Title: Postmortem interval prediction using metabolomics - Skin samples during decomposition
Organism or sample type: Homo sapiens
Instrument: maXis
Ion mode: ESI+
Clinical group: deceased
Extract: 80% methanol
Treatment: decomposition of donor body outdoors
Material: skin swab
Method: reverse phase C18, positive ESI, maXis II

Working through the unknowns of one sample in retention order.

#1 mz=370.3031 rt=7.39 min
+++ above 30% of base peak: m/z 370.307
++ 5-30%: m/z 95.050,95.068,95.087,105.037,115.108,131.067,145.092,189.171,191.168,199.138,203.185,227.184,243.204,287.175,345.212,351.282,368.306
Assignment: Tentative composition C23H41NNaO+. This ion alone may not settle the call.

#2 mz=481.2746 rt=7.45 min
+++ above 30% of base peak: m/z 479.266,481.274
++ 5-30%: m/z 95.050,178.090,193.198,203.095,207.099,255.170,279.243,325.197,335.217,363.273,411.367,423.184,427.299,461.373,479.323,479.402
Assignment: Ion formula C24H42NaO8+; adduct and structure open. This ion alone may not settle the call.

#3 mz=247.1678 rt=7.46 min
+++ above 30% of base peak: m/z 124.086 [C6H10N3+]
++ 5-30%: m/z 125.083 [C5H9N4+],126.078,140.117 [C7H14N3+],188.058,206.085,219.172
+ below 5%: m/z 124.117
Assignment: Ion formula C12H19N6+; adduct and structure open. A better scan would help confirm this. Confidence 0.94.

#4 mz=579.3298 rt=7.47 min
+++ above 30% of base peak: m/z 180.989 [C4H6O6P+],234.999 [C7H8O7P+],262.997,449.192 [C20H34O9P+],579.334 [C28H52O10P+ precursor]
++ 5-30%: m/z 216.994,244.983 [C8H6O7P+],263.988,267.160 [C15H23O4+],281.000,319.048,338.106,375.121,505.248,506.253,523.270 [C24H44O10P+ (loss of C4H8)],576.402,577.392
Assignment: Likely formula C28H51O10P ([M+H]+, ion C28H52O10P+). A better scan would help confirm this. Confidence 0.77.
Ranked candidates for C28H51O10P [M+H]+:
- CCCCOC(=O)CC(C(=O)OCCCC)P(=O)(OCCCC)C(CC(=O)OCCCC)C(=O)OCCCC (in silico): 0.13
- other: 0.87

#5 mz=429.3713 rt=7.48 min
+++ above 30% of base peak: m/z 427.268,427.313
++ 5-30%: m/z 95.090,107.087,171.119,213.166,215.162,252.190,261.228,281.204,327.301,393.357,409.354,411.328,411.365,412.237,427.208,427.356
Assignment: Tentative composition C29H49O2+. Much of the strong signal is not assigned to this ion.

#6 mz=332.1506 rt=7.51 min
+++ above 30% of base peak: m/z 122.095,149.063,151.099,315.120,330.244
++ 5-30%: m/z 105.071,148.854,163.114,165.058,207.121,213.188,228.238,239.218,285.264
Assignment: Ion formula C18H22NO5+; adduct and structure open. A better scan would help confirm this.

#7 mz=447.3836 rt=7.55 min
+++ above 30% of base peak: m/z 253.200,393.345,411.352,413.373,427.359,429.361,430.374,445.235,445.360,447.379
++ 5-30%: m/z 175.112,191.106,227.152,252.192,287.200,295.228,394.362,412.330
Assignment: Tentative composition C29H51O3+. A better scan would help confirm this. Much of the strong signal is not assigned to this ion.

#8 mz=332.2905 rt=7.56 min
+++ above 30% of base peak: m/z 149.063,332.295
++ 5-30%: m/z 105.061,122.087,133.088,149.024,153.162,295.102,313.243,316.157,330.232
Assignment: Ion formula C22H38NO+; adduct and structure open. A better scan would help confirm this. Much of the strong signal is not assigned to this ion.
